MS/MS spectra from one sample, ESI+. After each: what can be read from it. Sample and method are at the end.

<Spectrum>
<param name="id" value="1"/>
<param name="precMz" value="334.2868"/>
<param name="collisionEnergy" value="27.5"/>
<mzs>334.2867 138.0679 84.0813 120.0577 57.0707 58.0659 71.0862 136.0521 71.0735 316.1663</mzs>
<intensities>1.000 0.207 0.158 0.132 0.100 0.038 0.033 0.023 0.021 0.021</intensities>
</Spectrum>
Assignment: Fragments: 138.0679 C5H13ClNO+, 84.0813 C5H10N+. Tentatively (3-chloro-2-hydroxypropyl)-dimethyl-tetradecylazanium, CCCCCCCCCCCCCC[N+](C)(C)CC(O)CCl or a related isomer (C19H41ClNO, [M]+). Likely class: Organonitrogen compounds.
Candidates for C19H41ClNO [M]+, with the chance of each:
(3-chloro-2-hydroxypropyl)-dimethyl-tetradecylazanium, CCCCCCCCCCCCCC[N+](C)(C)CC(O)CCl (60%)
none of these (40%)

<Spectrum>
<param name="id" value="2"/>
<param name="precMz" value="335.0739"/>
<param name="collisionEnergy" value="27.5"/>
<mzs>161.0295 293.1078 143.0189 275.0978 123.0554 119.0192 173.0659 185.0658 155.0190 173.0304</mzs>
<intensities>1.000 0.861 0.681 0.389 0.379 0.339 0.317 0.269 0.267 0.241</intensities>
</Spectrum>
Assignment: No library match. Formula: undetermined. Low-mass fragments fit 123.0554 C6H7N2O+.

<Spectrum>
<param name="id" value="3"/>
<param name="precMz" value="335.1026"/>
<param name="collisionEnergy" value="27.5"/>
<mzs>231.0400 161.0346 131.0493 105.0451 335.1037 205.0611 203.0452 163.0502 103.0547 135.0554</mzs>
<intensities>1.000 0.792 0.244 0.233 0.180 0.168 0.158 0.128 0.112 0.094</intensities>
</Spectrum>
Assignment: Likely formula C19H14N2O4 ([M+H]+, ion C19H15N2O4+).

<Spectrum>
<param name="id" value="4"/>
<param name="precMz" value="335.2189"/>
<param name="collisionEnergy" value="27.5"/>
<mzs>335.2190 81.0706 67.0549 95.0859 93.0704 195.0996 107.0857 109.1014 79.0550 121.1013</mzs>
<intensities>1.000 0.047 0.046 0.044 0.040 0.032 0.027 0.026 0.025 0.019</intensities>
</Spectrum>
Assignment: Likely formula C18H32O4 ([M+Na]+, ion C18H32NaO4+).

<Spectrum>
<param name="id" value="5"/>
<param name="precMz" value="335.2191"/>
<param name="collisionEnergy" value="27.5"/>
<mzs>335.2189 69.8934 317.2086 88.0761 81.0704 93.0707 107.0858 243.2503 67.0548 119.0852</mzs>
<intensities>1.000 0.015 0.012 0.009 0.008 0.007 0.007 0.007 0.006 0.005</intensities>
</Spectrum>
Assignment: Tentative composition C18H32NaO4+. The call may need more than this one scan.

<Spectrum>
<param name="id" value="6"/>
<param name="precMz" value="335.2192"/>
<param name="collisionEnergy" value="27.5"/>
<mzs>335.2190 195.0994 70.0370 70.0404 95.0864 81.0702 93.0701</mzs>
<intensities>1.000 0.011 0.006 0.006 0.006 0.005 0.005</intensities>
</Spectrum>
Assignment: Likely formula C18H32O4 ([M+Na]+, ion C18H32NaO4+).
Candidates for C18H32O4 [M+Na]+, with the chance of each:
9-hydroxy-9-[(1E,3Z)-nona-1,3-dienoxy]nonanoic acid, CCCCCC=CC=COC(O)CCCCCCCC(=O)O (6%)
CCCCCC1OC1CC1OC1CCCCCCCC(=O)O (5%)
none of these (89%)

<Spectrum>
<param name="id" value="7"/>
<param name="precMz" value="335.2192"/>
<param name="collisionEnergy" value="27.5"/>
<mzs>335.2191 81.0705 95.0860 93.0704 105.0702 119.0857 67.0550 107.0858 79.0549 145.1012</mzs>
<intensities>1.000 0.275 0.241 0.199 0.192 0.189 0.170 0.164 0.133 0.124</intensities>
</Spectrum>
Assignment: Tentative composition C18H32NaO4+. The call may need more than this one scan.

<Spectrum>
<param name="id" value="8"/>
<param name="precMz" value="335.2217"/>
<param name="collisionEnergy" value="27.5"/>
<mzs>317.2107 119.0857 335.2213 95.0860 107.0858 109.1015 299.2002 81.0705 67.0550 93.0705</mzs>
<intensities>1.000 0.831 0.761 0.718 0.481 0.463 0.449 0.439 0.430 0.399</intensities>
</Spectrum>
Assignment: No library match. Formula: undetermined. Losses from the precursor: H2O to 317.2107, 2 H2O to 299.2002. Low-mass fragments fit 119.0857 C9H11+, 107.0858 C8H11+, 95.0860 C7H11+.

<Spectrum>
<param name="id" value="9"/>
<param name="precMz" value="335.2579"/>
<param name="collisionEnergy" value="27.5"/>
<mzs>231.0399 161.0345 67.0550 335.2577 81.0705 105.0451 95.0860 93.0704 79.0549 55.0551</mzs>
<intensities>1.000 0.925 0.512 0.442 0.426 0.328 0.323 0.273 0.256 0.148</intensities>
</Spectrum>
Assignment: Peaks explained: 95.0860 C7H11+, 93.0704 C7H9+, 81.0705 C6H9+, 67.0550 C5H7+. Tentative composition C21H35O3+.

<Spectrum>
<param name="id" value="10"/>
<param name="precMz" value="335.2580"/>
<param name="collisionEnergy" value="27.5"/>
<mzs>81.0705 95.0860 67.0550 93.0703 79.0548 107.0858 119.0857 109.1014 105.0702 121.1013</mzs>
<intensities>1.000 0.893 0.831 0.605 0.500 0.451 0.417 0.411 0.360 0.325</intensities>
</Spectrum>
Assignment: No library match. Formula: undetermined. Low-mass fragments fit 95.0860 C7H11+, 93.0703 C7H9+, 81.0705 C6H9+.

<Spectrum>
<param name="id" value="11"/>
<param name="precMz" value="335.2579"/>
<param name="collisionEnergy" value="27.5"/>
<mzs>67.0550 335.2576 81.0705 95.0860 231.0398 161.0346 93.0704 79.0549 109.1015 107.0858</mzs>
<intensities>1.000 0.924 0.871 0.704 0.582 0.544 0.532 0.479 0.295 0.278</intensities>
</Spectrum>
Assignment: Tentatively the lipid MG 18:3 (C21H36O4, [M+H-H2O]+).

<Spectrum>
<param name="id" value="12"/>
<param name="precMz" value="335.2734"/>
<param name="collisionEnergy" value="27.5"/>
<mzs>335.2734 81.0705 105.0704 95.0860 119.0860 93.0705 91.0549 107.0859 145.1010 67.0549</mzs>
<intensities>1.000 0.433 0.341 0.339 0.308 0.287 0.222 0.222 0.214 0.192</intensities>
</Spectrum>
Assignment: Tentative composition C25H35+.

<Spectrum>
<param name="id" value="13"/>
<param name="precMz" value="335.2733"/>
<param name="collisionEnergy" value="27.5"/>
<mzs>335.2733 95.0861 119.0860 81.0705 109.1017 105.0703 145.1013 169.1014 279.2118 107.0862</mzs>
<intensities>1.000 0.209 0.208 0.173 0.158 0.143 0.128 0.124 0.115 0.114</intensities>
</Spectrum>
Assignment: Tentative composition C25H35+.

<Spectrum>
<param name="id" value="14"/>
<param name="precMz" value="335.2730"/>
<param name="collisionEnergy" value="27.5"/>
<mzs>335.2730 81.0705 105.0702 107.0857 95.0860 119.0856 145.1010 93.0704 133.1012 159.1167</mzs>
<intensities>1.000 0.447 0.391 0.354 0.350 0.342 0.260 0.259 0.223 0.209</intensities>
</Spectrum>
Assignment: Tentative composition C25H35+.

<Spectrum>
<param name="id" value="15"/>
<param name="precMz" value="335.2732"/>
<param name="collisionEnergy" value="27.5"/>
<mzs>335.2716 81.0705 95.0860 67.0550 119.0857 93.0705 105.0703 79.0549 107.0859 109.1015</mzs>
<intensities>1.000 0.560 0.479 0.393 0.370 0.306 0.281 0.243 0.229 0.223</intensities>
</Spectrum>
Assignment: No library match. Formula: undetermined. Low-mass fragments fit 119.0857 C9H11+, 95.0860 C7H11+, 81.0705 C6H9+.

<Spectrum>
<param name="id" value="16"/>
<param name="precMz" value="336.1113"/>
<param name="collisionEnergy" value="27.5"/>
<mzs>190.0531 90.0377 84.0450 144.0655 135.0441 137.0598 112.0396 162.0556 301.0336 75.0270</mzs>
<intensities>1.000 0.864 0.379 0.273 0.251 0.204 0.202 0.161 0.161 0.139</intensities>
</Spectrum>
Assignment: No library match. Candidate ion formulas, none certain: C13H22NO7S+, score 0.81. Losses from the precursor: C6H10O4 to 190.0531. Low-mass fragments fit 144.0655 C6H10NO3+, 112.0396 C5H6NO2+, 84.0450 C4H6NO+.

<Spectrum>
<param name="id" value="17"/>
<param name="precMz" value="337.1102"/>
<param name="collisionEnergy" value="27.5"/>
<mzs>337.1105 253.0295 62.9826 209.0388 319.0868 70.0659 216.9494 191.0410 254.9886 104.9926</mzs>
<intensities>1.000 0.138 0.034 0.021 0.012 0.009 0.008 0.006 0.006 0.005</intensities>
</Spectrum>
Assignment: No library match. Candidate ion formulas, none certain: C19H18N2O2P+, score 0.25.

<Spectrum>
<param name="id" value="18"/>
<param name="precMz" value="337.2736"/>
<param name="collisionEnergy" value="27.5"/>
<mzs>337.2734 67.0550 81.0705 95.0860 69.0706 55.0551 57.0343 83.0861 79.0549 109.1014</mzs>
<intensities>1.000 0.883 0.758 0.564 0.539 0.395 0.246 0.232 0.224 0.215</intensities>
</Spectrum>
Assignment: Probably MG 18:2, C21H38O4, as [M+H-H2O]+.

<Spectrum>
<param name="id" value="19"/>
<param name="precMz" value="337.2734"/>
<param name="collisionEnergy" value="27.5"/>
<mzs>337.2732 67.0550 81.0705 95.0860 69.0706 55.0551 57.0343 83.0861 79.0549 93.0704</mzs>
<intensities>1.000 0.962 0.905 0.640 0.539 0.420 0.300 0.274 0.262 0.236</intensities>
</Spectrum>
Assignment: Peaks explained: 95.0860 C7H11+, 81.0705 C6H9+, 69.0706 C5H9+, 67.0550 C5H7+, 57.0343 C3H5O+, 55.0551 C4H7+. Probably MG 18:2, C21H38O4, as [M+H-H2O]+.

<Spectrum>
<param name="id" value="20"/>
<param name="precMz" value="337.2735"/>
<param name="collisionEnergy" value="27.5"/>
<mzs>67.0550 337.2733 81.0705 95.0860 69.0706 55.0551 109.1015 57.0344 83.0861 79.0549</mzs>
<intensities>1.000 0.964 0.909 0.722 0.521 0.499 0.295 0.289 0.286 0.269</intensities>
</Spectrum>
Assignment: Assigned ions: 81.0705 C6H9+, 67.0550 C5H7+. Probably MG 18:2, C21H38O4, as [M+H-H2O]+.

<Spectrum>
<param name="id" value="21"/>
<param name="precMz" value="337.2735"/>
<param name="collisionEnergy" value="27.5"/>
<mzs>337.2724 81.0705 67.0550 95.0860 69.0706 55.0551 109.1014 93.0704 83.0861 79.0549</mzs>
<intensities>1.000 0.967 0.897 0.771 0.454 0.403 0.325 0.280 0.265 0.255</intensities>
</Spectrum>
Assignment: Assigned ions: 95.0860 C7H11+, 81.0705 C6H9+, 67.0550 C5H7+. Probably MG 18:2, C21H38O4, as [M+H-H2O]+.

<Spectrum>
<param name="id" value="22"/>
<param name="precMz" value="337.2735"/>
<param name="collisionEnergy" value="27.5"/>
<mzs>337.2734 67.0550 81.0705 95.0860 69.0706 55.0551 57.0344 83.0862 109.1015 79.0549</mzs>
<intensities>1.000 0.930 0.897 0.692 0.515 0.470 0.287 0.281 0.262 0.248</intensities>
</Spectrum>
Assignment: Probably MG 18:2, C21H38O4, as [M+H-H2O]+.

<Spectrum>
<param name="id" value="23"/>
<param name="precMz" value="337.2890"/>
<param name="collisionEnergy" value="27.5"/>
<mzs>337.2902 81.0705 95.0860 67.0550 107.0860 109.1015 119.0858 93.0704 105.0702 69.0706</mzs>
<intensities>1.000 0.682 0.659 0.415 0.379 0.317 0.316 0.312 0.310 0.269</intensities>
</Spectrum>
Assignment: Tentative composition C25H37+.

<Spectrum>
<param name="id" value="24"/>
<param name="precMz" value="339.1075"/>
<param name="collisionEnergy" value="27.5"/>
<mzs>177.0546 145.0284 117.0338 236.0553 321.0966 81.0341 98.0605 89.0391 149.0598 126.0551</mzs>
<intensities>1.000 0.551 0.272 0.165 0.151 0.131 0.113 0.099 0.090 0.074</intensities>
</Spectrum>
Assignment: Fragments: 321.0966 C16H17O7+, 177.0546 C10H9O3+, 145.0284 C9H5O2+, 117.0338 C8H5O+, 89.0391 C7H5+, 81.0341 C5H5O+. Tentatively HY-N2723, COc1cc(C=CC(=O)OCC2OC(O)C(O)C(O)C2O)ccc1O or a related isomer (C16H20O9, [M+H-H2O]+). Likely class: Cinnamic acids and derivatives.
Candidates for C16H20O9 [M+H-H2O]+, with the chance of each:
HY-N2723, COc1cc(C=CC(=O)OCC2OC(O)C(O)C(O)C2O)ccc1O (19%)
Feruloyl Hexoside, COc1cc(C=CC(=O)OC2OC(CO)C(O)C(O)C2O)ccc1O (14%)
none of these (67%)

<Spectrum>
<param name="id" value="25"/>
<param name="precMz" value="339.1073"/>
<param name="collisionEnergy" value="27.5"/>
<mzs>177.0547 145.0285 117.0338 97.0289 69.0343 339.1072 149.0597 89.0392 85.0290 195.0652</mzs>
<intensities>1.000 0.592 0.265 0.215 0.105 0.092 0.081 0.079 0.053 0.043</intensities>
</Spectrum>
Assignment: Tentatively HY-N2723, COc1cc(C=CC(=O)OCC2OC(O)C(O)C(O)C2O)ccc1O or a related isomer (C16H20O9, [M+H-H2O]+). Likely class: Cinnamic acids and derivatives.
Candidates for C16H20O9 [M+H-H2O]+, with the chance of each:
HY-N2723, COc1cc(C=CC(=O)OCC2OC(O)C(O)C(O)C2O)ccc1O (19%)
Feruloyl Hexoside, COc1cc(C=CC(=O)OC2OC(CO)C(O)C(O)C2O)ccc1O (14%)
none of these (67%)

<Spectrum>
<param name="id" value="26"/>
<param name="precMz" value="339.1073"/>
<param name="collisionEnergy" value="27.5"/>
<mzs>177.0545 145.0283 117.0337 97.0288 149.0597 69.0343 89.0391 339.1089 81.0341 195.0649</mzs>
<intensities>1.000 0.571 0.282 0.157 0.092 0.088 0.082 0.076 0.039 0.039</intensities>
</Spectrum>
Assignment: Main product ions: 177.0545 C10H9O3+, 145.0283 C9H5O2+, 117.0337 C8H5O+. Tentatively HY-N2723, COc1cc(C=CC(=O)OCC2OC(O)C(O)C(O)C2O)ccc1O or a related isomer (C16H20O9, [M+H-H2O]+). Likely class: Cinnamic acids and derivatives.
Candidates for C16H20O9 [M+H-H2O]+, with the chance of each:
HY-N2723, COc1cc(C=CC(=O)OCC2OC(O)C(O)C(O)C2O)ccc1O (19%)
Feruloyl Hexoside, COc1cc(C=CC(=O)OC2OC(CO)C(O)C(O)C2O)ccc1O (14%)
none of these (67%)

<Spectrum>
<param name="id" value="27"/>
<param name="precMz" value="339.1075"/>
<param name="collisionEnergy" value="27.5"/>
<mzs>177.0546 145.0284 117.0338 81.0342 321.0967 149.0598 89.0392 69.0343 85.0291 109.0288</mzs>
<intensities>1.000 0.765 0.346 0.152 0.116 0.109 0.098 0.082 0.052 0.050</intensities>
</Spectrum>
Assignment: Assigned ions: 177.0546 C10H9O3+, 145.0284 C9H5O2+, 117.0338 C8H5O+. Tentatively HY-N2723, COc1cc(C=CC(=O)OCC2OC(O)C(O)C(O)C2O)ccc1O or a related isomer (C16H20O9, [M+H-H2O]+). Likely class: Cinnamic acids and derivatives.
Candidates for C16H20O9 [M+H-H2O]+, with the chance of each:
HY-N2723, COc1cc(C=CC(=O)OCC2OC(O)C(O)C(O)C2O)ccc1O (19%)
Feruloyl Hexoside, COc1cc(C=CC(=O)OC2OC(CO)C(O)C(O)C2O)ccc1O (14%)
none of these (67%)

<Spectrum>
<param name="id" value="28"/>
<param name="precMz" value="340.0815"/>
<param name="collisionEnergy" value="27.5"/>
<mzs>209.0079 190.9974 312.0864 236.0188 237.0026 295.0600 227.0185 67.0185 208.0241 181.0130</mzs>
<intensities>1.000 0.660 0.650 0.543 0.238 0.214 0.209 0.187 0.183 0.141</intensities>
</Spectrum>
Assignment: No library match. Candidate ion formulas, none certain: C18H14NO6+, score 0.70; C16H16F2NO3S+, score 0.09. The first would be C18H13NO6 as [M+H]+. Under C18H14NO6+: fragment formulas: 312.0864 C17H14NO5+, 295.0600 C17H11O5+, 236.0188 C10H6NO6+, 209.0079 C9H5O6+, 208.0241 C9H6NO5+, 67.0185 C4H3O+. Losses from the precursor: CO to 312.0864, CH3NO to 295.0600.

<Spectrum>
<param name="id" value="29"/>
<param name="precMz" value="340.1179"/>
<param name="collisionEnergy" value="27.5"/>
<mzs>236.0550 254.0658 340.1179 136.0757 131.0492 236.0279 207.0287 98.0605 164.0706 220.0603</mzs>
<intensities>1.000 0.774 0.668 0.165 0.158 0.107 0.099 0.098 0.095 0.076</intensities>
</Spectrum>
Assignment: Tentative composition C19H18NO5+.

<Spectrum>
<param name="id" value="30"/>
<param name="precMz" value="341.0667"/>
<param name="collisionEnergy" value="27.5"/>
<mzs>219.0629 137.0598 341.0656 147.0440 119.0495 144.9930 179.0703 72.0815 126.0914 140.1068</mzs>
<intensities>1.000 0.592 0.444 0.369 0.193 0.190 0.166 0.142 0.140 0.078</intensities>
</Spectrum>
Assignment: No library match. Formula: undetermined. Low-mass fragments fit 140.1068 C8H14NO+, 126.0914 C7H12NO+.

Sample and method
Species named by the depositors: Scutellaria barbata
MS platform: Q Exactive
Title: Reference metabolome of Scutellaria barbata, several tissues, redundant spectra removed
